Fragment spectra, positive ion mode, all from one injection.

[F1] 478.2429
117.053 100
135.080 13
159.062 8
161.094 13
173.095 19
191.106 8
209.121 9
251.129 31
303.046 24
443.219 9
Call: Ion formula probably C25H36NO8+. This spectrum alone may not be enough to confirm it. Much of the strong signal is not assigned to this ion. Retention time: 14.8 min.

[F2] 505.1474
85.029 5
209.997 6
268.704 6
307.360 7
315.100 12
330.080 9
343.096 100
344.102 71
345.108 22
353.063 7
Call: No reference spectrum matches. Candidate ion formulas, none certain: C20H29N2O11S+, score 0.22. Mass differences fit C6H10O5 to 343.096. Retention time: 14.5 min.

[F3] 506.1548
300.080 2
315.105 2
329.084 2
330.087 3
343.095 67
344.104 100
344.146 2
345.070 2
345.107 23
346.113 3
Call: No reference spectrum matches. Candidate ion formulas, none certain: C21H29N3NaO8S+, score 0.25. Mass differences fit C6H10O5 to 344.104. Retention time: 14.3 min.

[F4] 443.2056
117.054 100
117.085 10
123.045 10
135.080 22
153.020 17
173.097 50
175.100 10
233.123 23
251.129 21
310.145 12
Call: Ion formula probably C25H31O7+. A better scan would help confirm this. Retention time: 14.9 min.

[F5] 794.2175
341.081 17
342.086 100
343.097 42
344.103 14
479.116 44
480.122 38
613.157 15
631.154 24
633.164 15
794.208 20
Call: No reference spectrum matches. No confident formula. Retention time: 13.7 min.

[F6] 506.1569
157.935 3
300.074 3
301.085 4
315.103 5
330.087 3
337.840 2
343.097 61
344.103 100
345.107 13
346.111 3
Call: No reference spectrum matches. Candidate ion formulas, none certain: C23H28N3O8S+, score 0.25. Retention time: 14.3 min.

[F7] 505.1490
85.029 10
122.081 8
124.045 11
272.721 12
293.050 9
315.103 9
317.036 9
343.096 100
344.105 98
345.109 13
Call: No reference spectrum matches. No confident formula. Mass differences fit C6H10O5 to 343.096. Low-mass fragments fit 122.081 C4H12NO3+, 85.029 C4H5O2+. Retention time: 14.5 min.

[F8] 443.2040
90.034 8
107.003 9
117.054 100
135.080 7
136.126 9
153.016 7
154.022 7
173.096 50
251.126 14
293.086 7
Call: Ion formula probably C25H31O7+. A better scan would help confirm this. Retention time: 14.9 min.
Fragment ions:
- 173.096 = C12H13O+
- 135.080 = C9H11O+
- 117.054 = C5H9O3+

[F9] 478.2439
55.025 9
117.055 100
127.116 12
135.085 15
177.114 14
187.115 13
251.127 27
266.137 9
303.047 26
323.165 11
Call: Ion formula probably C25H36NO8+. A better scan would help confirm this. Retention time: 14.8 min.
Ranked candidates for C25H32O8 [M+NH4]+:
- CC(=O)OCC(O)COc1ccc(C(C)(C)c2ccc(OCC(O)COC(C)=O)cc2)cc1 30%
- CC(=O)OCC(O)COc1ccc(C(C)(C)c2ccc(OCC(CO)OC(C)=O)cc2)cc1 7%
- other 63%
Fragment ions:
- 266.137 = C14H20NO4+
- 251.127 = C14H19O4+
- 177.114 = C11H15NO+•
- 117.055 = C5H9O3+

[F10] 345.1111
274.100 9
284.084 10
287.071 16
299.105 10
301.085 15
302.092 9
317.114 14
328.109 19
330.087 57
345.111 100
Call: Ion formula probably C22H17O4+. Retention time: 14.3 min.
Ranked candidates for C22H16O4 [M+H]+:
- Sanaganone, CC1(C)C=Cc2c(c3occc3c3oc(-c4ccccc4)cc(=O)c23)O1 7%
- 9-methoxy-1-(4-methoxyphenyl)-4-oxophenalene-2-carbaldehyde, COc1ccc(-c2c(C=O)cc3c4c(ccc(OC)c24)C=CC3=O)cc1 6%
- other 87%
Fragment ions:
- 345.111 = precursor
- 330.087 = C21H14O4+•
- 328.109 = C22H16O3+•
- 302.092 = C20H14O3+•
- 301.085 = C20H13O3+ (loss of C2H4O)
- 299.105 = C21H15O2+ (loss of CH2O2)

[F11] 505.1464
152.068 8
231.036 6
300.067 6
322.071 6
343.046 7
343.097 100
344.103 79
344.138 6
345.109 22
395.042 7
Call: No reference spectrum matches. Candidate ion formulas, none certain: C20H29N2O11S+, score 0.11. Retention time: 14.5 min.

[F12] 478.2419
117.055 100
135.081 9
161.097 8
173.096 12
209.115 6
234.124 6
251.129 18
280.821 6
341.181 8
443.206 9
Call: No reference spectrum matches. No confident formula. Low-mass fragments fit 117.055 C5H9O3+. Retention time: 14.8 min.

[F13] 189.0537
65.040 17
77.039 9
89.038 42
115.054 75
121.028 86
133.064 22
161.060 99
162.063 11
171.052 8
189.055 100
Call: Likely Plumbagin, CC1=CC(=O)c2c(O)cccc2C1=O or a close isomer (C11H8O3, [M+H]+). Retention time: 13.7 min.
Ranked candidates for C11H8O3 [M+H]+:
- Plumbagin, CC1=CC(=O)c2c(O)cccc2C1=O 40%
- Isoplumbagin, CC1=CC(=O)c2cccc(O)c2C1=O 7%
- other 53%
Fragment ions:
- 189.055 = precursor
- 161.060 = C10H9O2+ (loss of CO)
- 133.064 = C9H9O+ (loss of C2O2)
- 121.028 = C7H5O2+ (loss of C4H4O)
- 115.054 = C9H7+ (loss of C2H2O3)
- 89.038 = C7H5+ (loss of C4H4O3)
- 77.039 = C6H5+ (loss of C5H4O3)

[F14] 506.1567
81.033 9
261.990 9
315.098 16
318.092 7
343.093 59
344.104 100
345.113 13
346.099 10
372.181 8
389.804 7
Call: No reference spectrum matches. Candidate ion formulas, none certain: C23H28N3O8S+, score 0.19. Mass differences fit C6H10O5 to 344.104. Low-mass fragments fit 81.033 C5H5O+. Retention time: 14.5 min.

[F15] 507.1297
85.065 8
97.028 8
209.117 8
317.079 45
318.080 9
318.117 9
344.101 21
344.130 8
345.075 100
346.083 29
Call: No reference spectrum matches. No confident formula. Low-mass fragments fit 97.028 C5H5O2+, 85.065 C5H9O+. Retention time: 13.6 min.

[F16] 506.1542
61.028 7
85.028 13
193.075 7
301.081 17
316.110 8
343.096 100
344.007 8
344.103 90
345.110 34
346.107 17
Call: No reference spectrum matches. No confident formula. Mass differences fit C6H10O5 to 344.103. Low-mass fragments fit 85.028 C4H5O2+, 61.028 C2H5O2+. Retention time: 14.2 min.

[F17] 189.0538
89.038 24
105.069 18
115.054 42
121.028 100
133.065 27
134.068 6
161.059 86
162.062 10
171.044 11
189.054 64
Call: [M+H]+ of C11H8O3; a weak lead is Plumbagin, CC1=CC(=O)c2c(O)cccc2C1=O or something close to it. A better scan would help confirm this. Retention time: 13.6 min.
Ranked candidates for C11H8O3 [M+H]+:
- Plumbagin, CC1=CC(=O)c2c(O)cccc2C1=O 30%
- Isoplumbagin, CC1=CC(=O)c2cccc(O)c2C1=O 6%
- other 64%
Fragment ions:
- 189.054 = precursor
- 171.044 = C11H7O2+ (loss of H2O)
- 161.059 = C10H9O2+ (loss of CO)
- 133.065 = C9H9O+ (loss of C2O2)
- 121.028 = C7H5O2+ (loss of C4H4O)
- 115.054 = C9H7+ (loss of C2H2O3)
- 105.069 = C8H9+ (loss of C3O3)
- 89.038 = C7H5+ (loss of C4H4O3)

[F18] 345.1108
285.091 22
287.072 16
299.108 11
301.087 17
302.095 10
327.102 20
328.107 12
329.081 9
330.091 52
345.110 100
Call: Ion formula probably C22H17O4+. Retention time: 14.3 min.

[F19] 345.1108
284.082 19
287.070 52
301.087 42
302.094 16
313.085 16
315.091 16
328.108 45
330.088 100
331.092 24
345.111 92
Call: Ion formula probably C22H17O4+. Retention time: 14.3 min.
Fragment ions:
- 330.088 = C21H14O4+•
- 328.108 = C22H16O3+•
- 313.085 = C21H13O3+ (loss of CH4O)
- 302.094 = C20H14O3+•
- 287.070 = C19H11O3+ (loss of C3H6O)
- 284.082 = C20H12O2+•

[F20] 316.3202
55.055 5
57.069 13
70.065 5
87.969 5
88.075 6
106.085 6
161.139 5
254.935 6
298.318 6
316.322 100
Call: C19H42NO2+; most likely C19H41NO2 as [M+H]+. No structure assigned. Retention time: 15.0 min.

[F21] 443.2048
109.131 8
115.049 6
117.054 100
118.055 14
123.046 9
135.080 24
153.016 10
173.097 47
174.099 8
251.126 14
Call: Ion formula probably C25H31O7+. A better scan would help confirm this. Retention time: 14.9 min.
Fragment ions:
- 135.080 = C9H11O+
- 117.054 = C5H9O3+

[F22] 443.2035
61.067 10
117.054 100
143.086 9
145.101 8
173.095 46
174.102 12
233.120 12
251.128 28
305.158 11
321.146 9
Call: Ion formula probably C25H31O7+. A better scan would help confirm this. Retention time: 14.8 min.
Fragment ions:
- 321.146 = C21H21O3+ (loss of C4H10O4)
- 305.158 = C14H25O7+ (loss of C11H6)
- 251.128 = C14H19O4+ (loss of C11H12O3)
- 145.101 = C11H13+
- 143.086 = C11H11+
- 117.054 = C5H9O3+

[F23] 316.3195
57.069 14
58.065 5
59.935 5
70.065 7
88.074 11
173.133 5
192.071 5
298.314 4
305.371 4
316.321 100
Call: C19H42NO2+; most likely C19H41NO2 as [M+H]+. No structure assigned. Retention time: 15.0 min.
Ranked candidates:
- FA 19:0, CCCCCCCCCCCCCCCCCCC(=O)O as [M+NH4]+ 19%
- 2-[2-hydroxyethyl(pentadecyl)amino]ethanol, CCCCCCCCCCCCCCCN(CCO)CCO as [M+H]+ 7%
- other 74%
Fragment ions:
- 316.321 = precursor
- 88.074 = C4H10NO+
- 70.065 = C4H8N+
- 58.065 = C3H8N+
- 57.069 = C4H9+

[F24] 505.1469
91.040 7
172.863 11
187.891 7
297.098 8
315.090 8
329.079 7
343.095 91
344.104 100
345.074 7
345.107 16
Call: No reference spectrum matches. Candidate ion formulas, none certain: C20H29N2O11S+, score 0.11. Mass differences fit C6H10O5 to 343.095. Retention time: 14.2 min.

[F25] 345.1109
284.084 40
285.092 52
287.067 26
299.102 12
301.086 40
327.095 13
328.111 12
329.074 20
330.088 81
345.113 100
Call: C22H17O4+; most likely C22H16O4 as [M+H]+. No structure assigned. Retention time: 14.3 min.
Fragment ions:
- 345.113 = precursor
- 330.088 = C21H14O4+•
- 301.086 = C20H13O3+ (loss of C2H4O)
- 285.092 = C20H13O2+ (loss of C2H4O2)

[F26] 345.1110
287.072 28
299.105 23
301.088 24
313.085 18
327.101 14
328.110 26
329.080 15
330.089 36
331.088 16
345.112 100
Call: Ion formula probably C22H17O4+. Retention time: 14.3 min.

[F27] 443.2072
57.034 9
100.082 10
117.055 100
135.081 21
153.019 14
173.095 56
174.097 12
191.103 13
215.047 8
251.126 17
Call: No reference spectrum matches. No confident formula. Low-mass fragments fit 117.055 C5H9O3+, 57.034 C3H5O+. Retention time: 14.9 min.

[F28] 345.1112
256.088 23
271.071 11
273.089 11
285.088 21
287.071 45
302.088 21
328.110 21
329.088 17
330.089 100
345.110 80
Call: Ion formula probably C22H17O4+. Retention time: 14.3 min.
Ranked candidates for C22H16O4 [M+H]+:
- COC1=CC(=C2C=C(OC)c3ccccc3C2=O)C(=O)c2ccccc21 10%
- other 90%
Fragment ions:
- 345.110 = precursor
- 330.089 = C21H14O4+•
- 328.110 = C22H16O3+•
- 256.088 = C19H12O+•

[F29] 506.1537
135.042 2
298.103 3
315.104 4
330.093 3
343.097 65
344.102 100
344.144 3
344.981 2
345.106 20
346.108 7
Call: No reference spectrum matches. Candidate ion formulas, none certain: C26H24N3O8+, score 0.13. Mass differences fit C6H10O5 to 344.102. Retention time: 14.3 min.

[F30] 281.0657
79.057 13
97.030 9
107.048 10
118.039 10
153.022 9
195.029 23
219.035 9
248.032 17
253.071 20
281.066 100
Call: The ion is C13H13O7+. A better scan would help confirm this. Retention time: 13.7 min.

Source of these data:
Species: Nepenthes x ventrata
Mass spectrometer: Bruker Daltonics maXis series
Preparation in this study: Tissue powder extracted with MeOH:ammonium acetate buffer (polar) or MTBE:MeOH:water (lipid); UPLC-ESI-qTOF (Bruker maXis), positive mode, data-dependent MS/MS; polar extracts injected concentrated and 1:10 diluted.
This injection: time: 72 h; extract: polar (methanol buffer); material: leaf blade; treatment: fed Drosophila melanogaster; method: concentrated injection, positive mode
Title: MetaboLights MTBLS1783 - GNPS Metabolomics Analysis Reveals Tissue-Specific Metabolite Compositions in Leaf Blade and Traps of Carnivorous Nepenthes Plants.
Keywords: GNPS Metabolomics MetaboLights
